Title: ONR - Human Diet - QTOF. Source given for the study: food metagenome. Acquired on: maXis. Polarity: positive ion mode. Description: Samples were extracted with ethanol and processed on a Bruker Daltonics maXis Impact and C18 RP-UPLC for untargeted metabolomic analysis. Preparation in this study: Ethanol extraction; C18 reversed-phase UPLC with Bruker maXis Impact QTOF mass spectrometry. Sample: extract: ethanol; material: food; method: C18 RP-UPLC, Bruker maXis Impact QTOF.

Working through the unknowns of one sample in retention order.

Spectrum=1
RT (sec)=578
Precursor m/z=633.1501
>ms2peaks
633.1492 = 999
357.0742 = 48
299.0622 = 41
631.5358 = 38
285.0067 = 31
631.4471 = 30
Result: Reads as siloxane background ion. A better scan would help confirm this.

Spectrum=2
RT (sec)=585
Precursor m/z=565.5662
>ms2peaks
310.3115 = 999 = C20H40NO+
282.2796 = 993 = C18H36NO+
327.3369 = 252 = C20H43N2O+
299.3070 = 215
283.2821 = 205
281.2956 = 185 = C18H37N2+
309.3257 = 171 = C20H41N2+
311.3139 = 161
565.5653 = 78 = C36H73N2O2+ (precursor)
328.3421 = 51
300.3067 = 41
312.3175 = 22
145.0991 = 20
284.2892 = 14
562.4116 = 13
173.1306 = 12
95.0857 = 11
171.1151 = 11
175.1455 = 11
267.2685 = 11
147.1169 = 11
185.1295 = 10
Result: Tentatively N-[2-(hexadecanoylamino)ethyl]octadecanamide, CCCCCCCCCCCCCCCCCC(=O)NCCNC(=O)CCCCCCCCCCCCCCC or a related isomer (C36H72N2O2, [M+H]+). Class: Fatty Acyls.
Candidates for C36H72N2O2 [M+H]+, with the chance of each: N-[2-(hexadecanoylamino)ethyl]octadecanamide, CCCCCCCCCCCCCCCCCC(=O)NCCNC(=O)CCCCCCCCCCCCCCC 49%; something else 51%

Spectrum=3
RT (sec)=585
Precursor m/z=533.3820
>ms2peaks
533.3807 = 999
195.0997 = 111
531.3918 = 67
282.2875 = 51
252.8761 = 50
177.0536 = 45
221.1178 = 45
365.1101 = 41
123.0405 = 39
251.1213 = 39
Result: Best ion formula, uncertain: C32H53O6+. A better scan would help confirm this.

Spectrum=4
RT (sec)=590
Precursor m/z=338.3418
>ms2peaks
97.1011 = 999 = C7H13+
135.1164 = 974 = C10H15+
83.0854 = 835 = C6H11+
121.1013 = 798 = C9H13+
100.0756 = 716 = C5H10NO+
149.1321 = 623 = C11H17+
95.0856 = 613 = C7H11+
114.0904 = 571 = C6H12NO+
107.0846 = 557 = C8H11+
338.3416 = 544 = C22H44NO+ (precursor)
109.1010 = 507 = C8H13+
97.0642 = 506 = C6H9O+
111.0801 = 434 = C7H11O+
69.0699 = 433 = C5H9+
81.0701 = 417 = C6H9+
303.3054 = 400 = C22H39+ loss of H2O + NH3
93.0693 = 386 = C7H9+
163.1477 = 385 = C12H19+
125.0955 = 380 = C8H13O+
128.1066 = 378 = C7H14NO+
111.1170 = 368 = C8H15+
321.3154 = 368 = C22H41O+ loss of NH3
139.1112 = 342 = C9H15O+
86.0600 = 330 = C4H8NO+
296.3313 = 311 = C20H42N+ loss of C2H2O
177.1636 = 227 = C13H21+
79.0545 = 222 = C6H7+
153.1271 = 220 = C10H17O+
123.1158 = 193 = C9H15+
142.1229 = 188 = C8H16NO+
184.1700 = 175 = C11H22NO+
170.1524 = 167
85.1013 = 162 = C6H13+
167.1427 = 160 = C11H19O+
71.0867 = 143
156.1381 = 142 = C9H18NO+
Result: C22H44NO+; most likely C22H43NO as [M+H]+. No structure assigned. Class: Fatty Acyls.

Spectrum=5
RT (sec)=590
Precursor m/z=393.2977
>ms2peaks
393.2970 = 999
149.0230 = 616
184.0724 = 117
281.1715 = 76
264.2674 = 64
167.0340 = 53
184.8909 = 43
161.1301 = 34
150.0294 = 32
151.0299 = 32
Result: C22H42NaO4+; most likely C22H42O4 as [M+Na]+. No structure assigned.

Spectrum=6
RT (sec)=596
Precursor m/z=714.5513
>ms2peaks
262.2532 = 999 = C18H32N+
516.4777 = 260 = C34H62NO2+
263.2560 = 222
534.4872 = 165 = C34H64NO3+
517.4802 = 120
280.2644 = 113 = C18H34NO+
250.2527 = 101 = C17H32N+
696.5429 = 84 = C40H74NO8+ loss of H2O
535.4920 = 80
518.4915 = 66 = C34H64NO2+
272.2573 = 55 = C16H34NO2+
233.2257 = 47 = C17H29+
504.4762 = 45 = C33H62NO2+
245.2268 = 43 = C18H29+
697.5463 = 41
505.4847 = 33
281.2672 = 26
251.2558 = 25
519.5007 = 19
264.2634 = 16
575.4993 = 16
536.4982 = 14
121.1003 = 13
442.3176 = 13
254.2485 = 13
107.0855 = 13
273.2636 = 12
119.0851 = 12
135.1155 = 12
234.2278 = 12
698.5502 = 12
94.0661 = 10
Result: Tentatively the lipid HexCer 34:2;O3 (C40H75NO9, [M+H]+).

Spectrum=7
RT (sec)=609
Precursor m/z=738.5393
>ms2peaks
597.4874 = 999
738.5496 = 961
598.4917 = 474
262.2524 = 308 = C18H32N+
599.4947 = 113
736.5338 = 81
542.4943 = 75
260.2392 = 72
560.5093 = 70
95.0843 = 65
135.1155 = 58
263.2449 = 51
250.2526 = 45 = C17H32N+
161.1304 = 43
245.2257 = 40
261.2236 = 36
121.1021 = 33
280.2645 = 30
233.2237 = 29
337.2765 = 29
184.0740 = 29
149.1287 = 29
543.4937 = 28
123.1176 = 26
335.2581 = 26
109.1012 = 25
131.0833 = 25
119.0849 = 24
601.5292 = 24
530.5029 = 24
107.0859 = 23
147.1173 = 23
304.2612 = 22
561.5085 = 22
189.1632 = 22
306.2741 = 22
Result: Best ion formula, uncertain: C40H78NNaO7P+.

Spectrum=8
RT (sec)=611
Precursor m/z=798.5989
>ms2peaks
184.0728 = 999 = C5H15NO4P+
519.2947 = 192 = C25H46NO8P+•
195.0027 = 184
738.5475 = 67
520.2988 = 56
185.0773 = 41
739.5434 = 34
617.4587 = 32
605.5495 = 29
497.3119 = 27
86.0977 = 27
146.9823 = 26
521.2972 = 23
186.0750 = 19
627.5304 = 19
104.1061 = 19
165.0515 = 16
253.1033 = 16
795.4919 = 15
193.0849 = 15
742.4556 = 15
123.0426 = 14
369.1863 = 14
Result: The ion is C45H85NO8P+. Class: Glycerophospholipids. A better scan would help confirm this.

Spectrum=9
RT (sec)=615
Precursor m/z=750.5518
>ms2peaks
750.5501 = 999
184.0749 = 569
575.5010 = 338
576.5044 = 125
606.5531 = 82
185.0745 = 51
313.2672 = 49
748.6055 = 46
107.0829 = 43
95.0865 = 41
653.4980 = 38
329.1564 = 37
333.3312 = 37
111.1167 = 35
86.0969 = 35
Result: Low-mass fragments fit 111.1167 C8H15+, 86.0969 C5H12N+.

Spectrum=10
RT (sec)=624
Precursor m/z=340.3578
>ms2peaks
340.3575 = 999 = C22H46NO+ (precursor)
88.0759 = 122 = C4H10NO+
121.1005 = 120 = C9H13+
97.1011 = 88 = C7H13+
183.0611 = 84
109.1004 = 55 = C8H13+
149.1326 = 51 = C11H17+
338.3436 = 50
116.1063 = 46 = C6H14NO+
102.0919 = 44 = C5H12NO+
296.3347 = 42
Result: Tentatively Docosanamide, CCCCCCCCCCCCCCCCCCCCCC(N)=O or a related isomer (C22H45NO, [M+H]+).
Candidates for C22H45NO [M+H]+, with the chance of each: Docosanamide, CCCCCCCCCCCCCCCCCCCCCC(N)=O 60%; something else 40%

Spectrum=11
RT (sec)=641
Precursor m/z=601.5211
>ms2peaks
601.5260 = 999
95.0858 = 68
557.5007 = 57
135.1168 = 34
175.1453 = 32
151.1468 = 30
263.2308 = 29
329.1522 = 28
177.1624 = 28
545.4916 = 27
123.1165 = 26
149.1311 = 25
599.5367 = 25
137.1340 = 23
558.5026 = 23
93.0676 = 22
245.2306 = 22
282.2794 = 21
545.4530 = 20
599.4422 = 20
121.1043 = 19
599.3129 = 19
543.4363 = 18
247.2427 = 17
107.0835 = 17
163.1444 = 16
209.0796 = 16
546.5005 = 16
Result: Low-mass fragments fit 135.1168 C10H15+, 123.1165 C9H15+, 95.0858 C7H11+.

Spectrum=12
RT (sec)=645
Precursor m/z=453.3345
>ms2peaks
187.0360 = 999 = C9H8NaO3+
188.0396 = 157
453.3341 = 121 = C28H46NaO3+ (precursor)
205.0475 = 45
209.0770 = 18
189.0405 = 17
184.1322 = 13
270.3127 = 13
451.2067 = 11
225.0735 = 10
Result: Best ion formula, uncertain: C28H46NaO3+.
Candidates for C28H46O3 [M+Na]+, with the chance of each: Cc1c(O)cc2c(c1C=O)OC(C)(CCCC(C)CCCC(C)CCCC(C)C)CC2 11%; Cc1cc(O)c(C=O)c2c1OC(C)(CCCC(C)CCCC(C)CCCC(C)C)CC2 10%; CC(=O)c1c(O)ccc2c1OC(C)(CCCC(C)CCCC(C)CCCC(C)C)CC2 6%; CC(=O)c1cc2c(cc1O)OC(C)(CCCC(C)CCCC(C)CCCC(C)C)CC2 4%; something else 69%

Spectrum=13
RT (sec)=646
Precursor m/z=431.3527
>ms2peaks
165.0901 = 999 = C10H13O2+
167.0704 = 768 = C9H11O3+
151.0751 = 364 = C9H11O2+
207.1013 = 273 = C12H15O3+
177.0906 = 243 = C11H13O2+
193.0844 = 223
137.0589 = 186 = C8H9O2+
191.1079 = 173
429.3209 = 161
163.1102 = 154
165.0549 = 127 = C9H9O3+
179.0714 = 119
181.0857 = 118 = C10H13O3+
219.1376 = 112 = C14H19O2+
431.3549 = 108 = C28H47O3+ (precursor)
168.0730 = 98
189.0910 = 85 = C12H13O2+
205.1224 = 81 = C13H17O2+
166.0919 = 79
175.0770 = 78
139.0758 = 75 = C8H11O2+
137.0965 = 72 = C9H13O+
175.1124 = 70 = C12H15O+
161.0619 = 67
133.1000 = 62
194.0903 = 59
221.1120 = 59
135.0791 = 56
107.0860 = 53 = C8H11+
195.0954 = 53
179.1054 = 52
131.0859 = 51 = C10H11+
176.0798 = 51
193.1201 = 51
429.3755 = 47
235.1367 = 47
Result: Best ion formula, uncertain: C28H47O3+.
Candidates for C28H46O3 [M+H]+, with the chance of each: CC1=C(C)C2=C(CCC(C)(CCCC(C)CCCC(C)CCCC(C)C)O2)C(=O)C1=O 11%; CC(=CCC1=C(O)C(C)=C(C)C(=O)C1=O)CCCC(C)CCCC(C)CCCC(C)C 6%; Cc1c(O)cc2c(c1C)OC(C)(CCCC(C)CCCC(C)CCCC(C)C)CC2=O 5%; Cc1c(O)cc2c(c1C=O)OC(C)(CCCC(C)CCCC(C)CCCC(C)C)CC2 3%; something else 75%

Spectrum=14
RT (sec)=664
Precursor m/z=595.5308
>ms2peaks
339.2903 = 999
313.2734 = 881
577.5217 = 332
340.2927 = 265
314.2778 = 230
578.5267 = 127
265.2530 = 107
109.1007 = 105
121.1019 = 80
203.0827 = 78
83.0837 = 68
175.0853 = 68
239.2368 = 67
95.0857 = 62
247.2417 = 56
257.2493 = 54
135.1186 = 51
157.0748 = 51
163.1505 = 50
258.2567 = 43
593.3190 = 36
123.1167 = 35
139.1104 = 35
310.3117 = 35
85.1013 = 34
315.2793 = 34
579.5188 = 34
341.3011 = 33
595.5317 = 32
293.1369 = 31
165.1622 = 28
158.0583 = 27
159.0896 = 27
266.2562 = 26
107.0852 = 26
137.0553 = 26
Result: Low-mass fragments fit 109.1007 C8H13+, 95.0857 C7H11+.

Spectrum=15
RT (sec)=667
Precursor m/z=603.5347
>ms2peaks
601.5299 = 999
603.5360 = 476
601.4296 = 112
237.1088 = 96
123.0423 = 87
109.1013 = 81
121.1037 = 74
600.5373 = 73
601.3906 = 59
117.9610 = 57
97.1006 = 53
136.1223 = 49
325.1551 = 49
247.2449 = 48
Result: Best ion formula, uncertain: C39H71O4+. Much of the strong signal is not assigned to this ion.

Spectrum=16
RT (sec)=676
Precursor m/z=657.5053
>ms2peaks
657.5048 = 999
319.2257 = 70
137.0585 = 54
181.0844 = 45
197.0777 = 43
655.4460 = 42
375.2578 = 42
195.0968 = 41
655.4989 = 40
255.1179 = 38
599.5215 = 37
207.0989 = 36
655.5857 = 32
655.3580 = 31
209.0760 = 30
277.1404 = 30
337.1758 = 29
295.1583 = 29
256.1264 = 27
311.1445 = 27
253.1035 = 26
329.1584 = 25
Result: The ion is C39H70NaO6+. A better scan would help confirm this.
